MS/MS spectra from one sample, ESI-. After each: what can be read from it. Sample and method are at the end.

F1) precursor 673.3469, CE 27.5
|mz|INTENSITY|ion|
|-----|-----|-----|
|57.0345|0.02||
|59.0138|0.02||
|71.0139|0.02||
|80.0268|0.01||
|81.0346|0.01||
|83.0140|0.01||
|83.0504|0.04|C5H7O-|
|89.0246|0.01||
|95.0504|0.01||
|101.0245|0.02||
|109.0298|0.02||
|113.0247|0.01||
|123.0455|0.01||
|125.0247|0.12|C6H5O3-|
|137.0247|0.04||
|150.0325|0.01||
|161.0247|0.04|C9H5O3-|
|163.1131|0.03||
|164.0117|0.02||
|165.0196|0.02||
|165.1286|0.02||
|171.1029|0.02||
|187.0402|0.01||
|209.1185|1.00|C12H17O3-|
|210.1218|0.08||
|227.1290|0.18|C12H19O4-|
|228.1322|0.01||
|235.0825|0.02||
|245.0820|0.01||
|253.0929|0.06|C9H17O8-|
|255.0297|0.01||
|273.0403|0.01||
|287.0559|0.01||
|289.0719|0.09|C15H13O6-|
|407.0774|0.01||
|521.1451|0.02||
Annotation: Likely the lipid MGDG 24:4;O4 (C33H54O14, [M-H]-). Confidence 0.73.

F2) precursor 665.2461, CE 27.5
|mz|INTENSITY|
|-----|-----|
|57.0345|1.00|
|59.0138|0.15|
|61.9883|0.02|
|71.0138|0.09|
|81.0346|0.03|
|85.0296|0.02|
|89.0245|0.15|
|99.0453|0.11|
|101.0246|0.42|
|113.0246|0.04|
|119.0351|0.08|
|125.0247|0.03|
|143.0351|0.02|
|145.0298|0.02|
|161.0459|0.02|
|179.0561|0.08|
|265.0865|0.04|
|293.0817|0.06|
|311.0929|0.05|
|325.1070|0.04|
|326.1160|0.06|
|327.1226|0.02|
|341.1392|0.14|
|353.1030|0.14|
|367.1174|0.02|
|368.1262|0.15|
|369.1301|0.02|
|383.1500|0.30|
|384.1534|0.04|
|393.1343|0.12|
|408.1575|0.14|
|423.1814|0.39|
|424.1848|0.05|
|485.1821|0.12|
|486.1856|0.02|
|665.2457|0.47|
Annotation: Neutral losses: C6H12O6 to 485.1821. Tentative formulas, best first: C32H41O15-, score 0.63. The first would be C32H42O15 as [M-H]-. Under C32H41O15-: fragments: 485.1821 C26H29O9-, 423.1814 C25H27O6-, 393.1343 C23H21O6-, 383.1500 C22H23O6-, 353.1030 C20H17O6-, 341.1392 C20H21O5-, 311.0929 C18H15O5-, 293.0817 C18H13O4-, 265.0865 C17H13O3-, 179.0561 C6H11O6-, 119.0351 C4H7O4-, 113.0246 C5H5O3-, 101.0246 C4H5O3-, 99.0453 C5H7O2-, 89.0245 C3H5O3-, 71.0138 C3H3O2-, 59.0138 C2H3O2-, 57.0345 C3H5O-.

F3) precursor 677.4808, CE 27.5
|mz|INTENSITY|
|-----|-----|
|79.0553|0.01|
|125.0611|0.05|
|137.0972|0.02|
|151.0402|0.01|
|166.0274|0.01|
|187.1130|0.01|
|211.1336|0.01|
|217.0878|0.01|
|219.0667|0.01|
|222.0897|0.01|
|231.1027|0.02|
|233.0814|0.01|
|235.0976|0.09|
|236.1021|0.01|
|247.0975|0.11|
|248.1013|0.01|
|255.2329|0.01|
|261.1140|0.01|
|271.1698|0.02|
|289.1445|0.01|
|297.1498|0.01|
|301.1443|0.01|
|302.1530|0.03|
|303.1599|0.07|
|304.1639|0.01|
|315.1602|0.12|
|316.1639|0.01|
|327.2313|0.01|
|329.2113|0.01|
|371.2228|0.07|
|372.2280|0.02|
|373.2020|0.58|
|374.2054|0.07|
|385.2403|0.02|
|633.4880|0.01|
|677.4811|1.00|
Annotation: By mass alone: 125.0611 C7H9O2-. Tentative formulas, best first: C43H65O6-, score 0.10.

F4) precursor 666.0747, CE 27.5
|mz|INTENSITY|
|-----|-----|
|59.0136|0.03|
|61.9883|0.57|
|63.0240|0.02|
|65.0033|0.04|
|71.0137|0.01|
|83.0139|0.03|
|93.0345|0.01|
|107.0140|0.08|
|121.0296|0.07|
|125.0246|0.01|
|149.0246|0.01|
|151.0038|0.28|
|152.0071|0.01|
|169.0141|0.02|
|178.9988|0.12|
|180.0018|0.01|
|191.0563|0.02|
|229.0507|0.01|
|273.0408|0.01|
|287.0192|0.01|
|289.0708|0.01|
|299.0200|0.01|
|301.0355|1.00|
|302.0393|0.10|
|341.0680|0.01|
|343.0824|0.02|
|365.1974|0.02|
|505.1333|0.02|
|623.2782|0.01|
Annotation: Tentative formulas, best first: C18H24N3O24-, score 0.18.

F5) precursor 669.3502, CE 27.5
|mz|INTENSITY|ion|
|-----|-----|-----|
|57.0345|0.01||
|59.0138|0.07|C2H3O2-|
|69.0346|0.02||
|71.0138|0.05|C3H3O2-|
|71.0503|0.01||
|80.0269|0.01||
|81.0347|0.01||
|83.0503|0.05|C5H7O-|
|85.0295|0.01||
|87.0090|0.01||
|89.0245|0.03||
|101.0246|0.04|C4H5O3-|
|113.0246|0.02||
|161.0458|0.02||
|162.0690|0.01||
|163.1131|0.04||
|165.1288|0.02||
|167.1081|0.04||
|171.1031|0.02||
|179.1443|0.04||
|195.1392|0.11|C12H19O2-|
|205.1235|0.10|C13H17O2-|
|209.1184|0.97|C12H17O3-|
|210.1218|0.07||
|223.1340|1.00|C13H19O3-|
|224.1375|0.08||
|227.1290|0.16|C12H19O4-|
|228.1320|0.01||
|235.0822|0.04|C9H15O7-|
|253.0929|0.11|C9H17O8-|
|261.1494|0.02||
|341.0675|0.01||
|445.2076|0.01||
|459.2236|0.11|C22H35O10-|
|460.2270|0.02||
|651.3387|0.01||
Annotation: Tentative composition C34H53O13-. Confidence 0.56.

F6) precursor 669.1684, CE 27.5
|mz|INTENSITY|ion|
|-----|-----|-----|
|59.0139|0.01||
|71.0140|0.01||
|85.0296|0.06|C4H5O2-|
|87.0088|0.01||
|93.0347|0.03||
|108.0219|0.25|C6H4O2-•|
|109.0300|0.09|C6H5O2-|
|119.0504|0.01||
|127.0404|0.01||
|133.0294|0.01||
|135.0455|0.02||
|152.0117|0.24|C7H4O4-•|
|153.0197|0.09|C7H5O4-|
|161.0243|0.02||
|163.0402|0.03||
|169.0143|0.01||
|173.0458|0.01||
|179.0356|0.01||
|191.0563|1.00|C7H11O6-|
|192.0598|0.05||
|315.0721|0.45|C13H15O9-|
|316.0751|0.03||
|337.0927|0.01||
|353.0880|0.17|C16H17O9-|
|354.0917|0.02||
Annotation: Tentative composition C29H33O18-. Confidence 0.83.

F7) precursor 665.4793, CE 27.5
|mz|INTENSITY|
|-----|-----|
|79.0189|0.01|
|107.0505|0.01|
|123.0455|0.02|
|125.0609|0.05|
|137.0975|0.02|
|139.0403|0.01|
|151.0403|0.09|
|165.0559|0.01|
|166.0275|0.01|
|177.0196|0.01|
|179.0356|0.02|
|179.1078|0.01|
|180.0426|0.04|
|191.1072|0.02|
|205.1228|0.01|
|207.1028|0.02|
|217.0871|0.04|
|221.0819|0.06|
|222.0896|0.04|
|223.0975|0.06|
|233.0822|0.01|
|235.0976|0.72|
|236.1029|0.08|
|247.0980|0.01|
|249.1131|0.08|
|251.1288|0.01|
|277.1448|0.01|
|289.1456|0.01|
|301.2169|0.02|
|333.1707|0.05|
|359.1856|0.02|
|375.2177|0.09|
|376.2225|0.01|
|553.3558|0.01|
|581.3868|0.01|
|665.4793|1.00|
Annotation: Tentative formulas, best first: C42H65O6-, score 0.68. The first would be C42H66O6 as [M-H]-. Under C42H65O6-: fragment formulas: 375.2177 C22H31O5-, 333.1707 C19H25O5-, 249.1131 C14H17O4-, 235.0976 C13H15O4-, 223.0975 C12H15O4-, 221.0819 C12H13O4-, 217.0871 C13H13O3-, 151.0403 C8H7O3-, 125.0609 C7H9O2-.

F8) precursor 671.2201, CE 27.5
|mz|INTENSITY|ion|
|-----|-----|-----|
|57.0345|0.01||
|59.0137|0.02||
|67.0190|0.03||
|71.0137|0.02||
|85.0295|0.04|C4H5O2-|
|87.0089|0.05|C3H3O3-|
|93.0347|0.20|C6H5O-|
|99.0091|0.01||
|109.0298|0.01||
|109.0661|0.03||
|111.0453|0.03||
|113.0246|0.01||
|115.0039|0.01||
|119.0503|0.08|C8H7O-|
|125.0246|0.03||
|127.0404|0.01||
|127.0767|0.18|C7H11O2-|
|137.0250|0.01||
|145.0295|0.01||
|149.0609|0.01||
|151.0404|0.01||
|161.0244|0.03||
|163.0403|0.11|C9H7O3-|
|171.0665|0.23|C8H11O4-|
|173.0457|0.11|C7H9O5-|
|177.0197|0.03||
|191.0563|1.00|C7H11O6-|
|192.0597|0.04||
|233.0456|0.01||
|277.0356|0.03||
|289.0725|0.01||
|319.0452|0.01||
|333.1194|0.07|C14H21O9-|
|337.0589|0.01||
|337.0929|0.36|C16H17O8-|
|338.0968|0.04||
Annotation: Tentative composition C30H39O17-. Confidence 0.66.

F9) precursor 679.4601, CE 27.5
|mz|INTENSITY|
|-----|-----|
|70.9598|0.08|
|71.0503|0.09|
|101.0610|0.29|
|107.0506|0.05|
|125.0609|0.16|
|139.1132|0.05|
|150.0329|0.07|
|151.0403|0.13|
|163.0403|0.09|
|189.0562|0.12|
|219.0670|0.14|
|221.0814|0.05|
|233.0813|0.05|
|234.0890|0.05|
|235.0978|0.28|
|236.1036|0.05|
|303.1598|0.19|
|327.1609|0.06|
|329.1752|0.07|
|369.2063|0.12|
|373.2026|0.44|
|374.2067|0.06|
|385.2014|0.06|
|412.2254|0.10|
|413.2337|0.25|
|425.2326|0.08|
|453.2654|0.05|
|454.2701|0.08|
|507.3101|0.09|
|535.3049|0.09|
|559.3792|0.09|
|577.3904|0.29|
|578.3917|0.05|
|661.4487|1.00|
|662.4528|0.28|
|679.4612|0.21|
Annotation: By mass alone: 125.0609 C7H9O2-, 101.0610 C5H9O2-, 71.0503 C4H7O-. Tentative formulas, best first: C42H63O7-, score 0.41.

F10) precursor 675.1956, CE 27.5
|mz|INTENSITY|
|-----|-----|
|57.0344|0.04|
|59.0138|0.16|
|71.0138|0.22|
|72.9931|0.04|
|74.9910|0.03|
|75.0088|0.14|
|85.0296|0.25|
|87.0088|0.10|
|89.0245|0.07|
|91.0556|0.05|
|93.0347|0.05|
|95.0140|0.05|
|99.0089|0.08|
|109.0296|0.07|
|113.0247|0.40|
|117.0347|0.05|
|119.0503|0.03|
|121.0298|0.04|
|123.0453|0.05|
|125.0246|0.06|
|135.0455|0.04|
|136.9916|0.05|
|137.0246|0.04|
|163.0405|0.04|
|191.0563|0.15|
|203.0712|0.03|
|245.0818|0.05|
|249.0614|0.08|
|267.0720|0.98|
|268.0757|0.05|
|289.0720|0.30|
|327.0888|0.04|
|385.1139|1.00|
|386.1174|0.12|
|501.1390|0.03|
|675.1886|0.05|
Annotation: By mass alone: 125.0246 C6H5O3-, 113.0247 C5H5O3-, 109.0296 C6H5O2-, 99.0089 C4H3O3-, 95.0140 C5H3O2-, 93.0347 C6H5O-, 89.0245 C3H5O3-, 87.0088 C3H3O3-, 85.0296 C4H5O2-, 75.0088 C2H3O3-, 71.0138 C3H3O2-, 59.0138 C2H3O2-.

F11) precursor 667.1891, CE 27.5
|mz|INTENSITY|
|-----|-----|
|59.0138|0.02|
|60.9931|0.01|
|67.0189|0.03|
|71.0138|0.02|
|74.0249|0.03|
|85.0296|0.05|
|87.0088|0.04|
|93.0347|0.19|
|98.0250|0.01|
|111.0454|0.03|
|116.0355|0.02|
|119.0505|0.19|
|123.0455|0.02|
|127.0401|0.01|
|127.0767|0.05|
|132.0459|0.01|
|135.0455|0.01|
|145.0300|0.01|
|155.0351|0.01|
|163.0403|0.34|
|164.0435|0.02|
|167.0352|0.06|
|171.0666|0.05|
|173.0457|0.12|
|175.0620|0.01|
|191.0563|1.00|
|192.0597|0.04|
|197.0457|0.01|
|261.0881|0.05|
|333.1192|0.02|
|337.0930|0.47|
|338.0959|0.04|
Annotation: By mass alone: 171.0666 C8H11O4-, 93.0347 C6H5O-. Tentative formulas, best first: C31H31N4O13-, score 0.11.

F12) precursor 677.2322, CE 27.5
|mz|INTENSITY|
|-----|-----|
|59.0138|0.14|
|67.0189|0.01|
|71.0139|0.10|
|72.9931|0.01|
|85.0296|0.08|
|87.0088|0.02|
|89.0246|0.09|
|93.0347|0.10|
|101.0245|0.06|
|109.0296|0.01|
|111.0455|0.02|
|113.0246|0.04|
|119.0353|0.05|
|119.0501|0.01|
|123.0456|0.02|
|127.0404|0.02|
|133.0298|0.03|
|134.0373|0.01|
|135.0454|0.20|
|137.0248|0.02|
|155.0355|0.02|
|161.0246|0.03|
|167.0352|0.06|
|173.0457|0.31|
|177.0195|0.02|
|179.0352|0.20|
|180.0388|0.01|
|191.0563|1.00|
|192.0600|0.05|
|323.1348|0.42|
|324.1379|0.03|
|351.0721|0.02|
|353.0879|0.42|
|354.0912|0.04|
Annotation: By mass alone: 101.0245 C4H5O3-, 93.0347 C6H5O-, 89.0246 C3H5O3-, 85.0296 C4H5O2-, 71.0139 C3H3O2-, 59.0138 C2H3O2-.

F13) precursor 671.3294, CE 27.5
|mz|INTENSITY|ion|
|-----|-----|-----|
|59.0138|0.10|C2H3O2-|
|71.0138|0.07|C3H3O2-|
|80.0270|0.02||
|81.0347|0.03||
|83.0503|0.07|C5H7O-|
|85.0295|0.02||
|89.0245|0.04||
|97.0296|0.05|C5H5O2-|
|101.0246|0.05|C4H5O3-|
|109.0661|0.20|C7H9O-|
|113.0247|0.02||
|125.0976|0.02||
|135.0816|0.03||
|161.0977|0.02||
|163.1131|0.16|C11H15O-|
|165.1285|0.02||
|171.1027|0.03||
|181.1238|0.04||
|185.1191|0.03||
|207.1029|0.59|C12H15O3-|
|208.1061|0.04||
|209.1185|1.00|C12H17O3-|
|210.1218|0.07||
|225.1133|0.27|C12H17O4-|
|227.1290|0.14|C12H19O4-|
|235.0824|0.03||
|253.0928|0.10|C9H17O8-|
|399.2175|0.05|C24H31O5-|
|417.2289|0.05|C24H33O6-|
|443.1924|0.03||
|461.2029|0.08|C21H33O11-|
|635.3090|0.11|C33H47O12- loss of 2 H2O|
|636.3121|0.02||
|653.3186|0.14|C33H49O13- loss of H2O|
|654.3234|0.03||
|671.3289|0.26|C33H51O14- (precursor)|
Annotation: C33H51O14-; most likely C33H52O14 as [M-H]-. No structure assigned. Confidence 0.81.

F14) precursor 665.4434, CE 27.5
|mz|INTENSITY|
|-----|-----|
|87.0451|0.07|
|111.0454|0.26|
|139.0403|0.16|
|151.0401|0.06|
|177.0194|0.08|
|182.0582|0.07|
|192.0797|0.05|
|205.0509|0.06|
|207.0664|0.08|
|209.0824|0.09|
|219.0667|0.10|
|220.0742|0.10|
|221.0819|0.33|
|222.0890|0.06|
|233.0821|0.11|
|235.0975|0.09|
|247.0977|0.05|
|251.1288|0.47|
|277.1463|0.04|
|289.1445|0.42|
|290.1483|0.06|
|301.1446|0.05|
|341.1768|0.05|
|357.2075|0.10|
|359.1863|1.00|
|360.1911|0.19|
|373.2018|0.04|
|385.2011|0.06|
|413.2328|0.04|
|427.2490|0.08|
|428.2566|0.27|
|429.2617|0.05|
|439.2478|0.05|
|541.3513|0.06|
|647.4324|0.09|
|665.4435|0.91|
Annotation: Tentative formulas, best first: C41H61O7-, score 0.71. The first would be C41H62O7 as [M-H]-. Under C41H61O7-: peaks explained: 647.4324 C41H59O6-, 439.2478 C27H35O5-, 427.2490 C26H35O5-, 385.2011 C23H29O5-, 373.2018 C22H29O5-, 359.1863 C21H27O5-, 357.2075 C22H29O4-, 341.1768 C21H25O4-, 301.1446 C18H21O4-, 289.1445 C17H21O4-, 251.1288 C14H19O4-, 247.0977 C14H15O4-, 235.0975 C13H15O4-, 233.0821 C13H13O4-, 221.0819 C12H13O4-, 219.0667 C12H11O4-, 209.0824 C11H13O4-, 207.0664 C11H11O4-, 205.0509 C11H9O4-, 177.0194 C9H5O4-, 151.0401 C8H7O3-, 139.0403 C7H7O3-, 111.0454 C6H7O2-, 87.0451 C4H7O2-.

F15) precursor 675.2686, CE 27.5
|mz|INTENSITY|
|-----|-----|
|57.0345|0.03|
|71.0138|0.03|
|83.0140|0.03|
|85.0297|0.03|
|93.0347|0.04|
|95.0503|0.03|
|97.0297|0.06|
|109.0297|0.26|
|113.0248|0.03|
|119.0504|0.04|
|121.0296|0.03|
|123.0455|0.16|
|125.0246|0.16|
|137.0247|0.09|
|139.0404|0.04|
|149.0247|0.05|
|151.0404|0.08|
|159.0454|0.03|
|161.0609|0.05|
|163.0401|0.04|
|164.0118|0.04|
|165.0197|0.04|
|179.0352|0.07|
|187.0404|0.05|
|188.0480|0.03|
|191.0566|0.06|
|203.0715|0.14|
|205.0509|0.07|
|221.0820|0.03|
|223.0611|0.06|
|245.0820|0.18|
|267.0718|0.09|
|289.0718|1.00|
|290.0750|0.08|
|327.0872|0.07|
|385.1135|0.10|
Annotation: By mass alone: 125.0246 C6H5O3-, 123.0455 C7H7O2-, 109.0297 C6H5O2-, 97.0297 C5H5O2-. Tentative formulas, best first: C31H47O14S-, score 0.08.

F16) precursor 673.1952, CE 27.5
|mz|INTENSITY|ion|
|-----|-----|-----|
|57.0345|0.15|C3H5O-|
|109.0297|0.14|C6H5O2-|
|123.0454|0.10|C7H7O2-|
|125.0246|1.00|C6H5O3-|
|137.0246|0.29|C7H5O3-|
|149.0246|0.05|C8H5O3-|
|151.0403|0.10|C8H7O3-|
|161.0247|0.10|C9H5O3-|
|164.0117|0.09||
|165.0194|0.15|C8H5O4-|
|175.0401|0.08|C10H7O3-|
|175.0765|0.05|C11H11O2-|
|177.0194|0.09|C9H5O4-|
|179.0353|0.05|C9H7O4-|
|187.0403|0.06|C11H7O3-|
|203.0715|0.08|C12H11O3-|
|205.0146|0.05||
|205.0508|0.06|C11H9O4-|
|245.0818|0.07|C14H13O4-|
|255.0298|0.10||
|256.0368|0.05||
|257.0816|0.07|C15H13O4-|
|273.0407|0.06|C14H9O6-|
|289.0717|0.34|C15H13O6-|
|367.1188|0.06|C21H19O6-|
|383.1136|0.15|C21H19O7-|
|385.1299|0.08|C21H21O7-|
|395.1141|0.05|C22H19O7-|
|407.0769|0.37|C22H15O8-|
|408.0812|0.05||
|425.0874|0.19|C22H17O9-|
|485.1188|0.05||
|503.1338|0.10|C28H23O9-|
|521.1454|0.06|C28H25O10-|
|547.1594|0.11|C30H27O10-|
|673.1958|0.08|C36H33O13- (precursor)|
Annotation: C36H33O13-; most likely C36H34O13 as [M-H]-. No structure assigned. Confidence 0.81.

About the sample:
Source given for the study: Hypericum longistylum
Acquired on: Q Exactive
Study: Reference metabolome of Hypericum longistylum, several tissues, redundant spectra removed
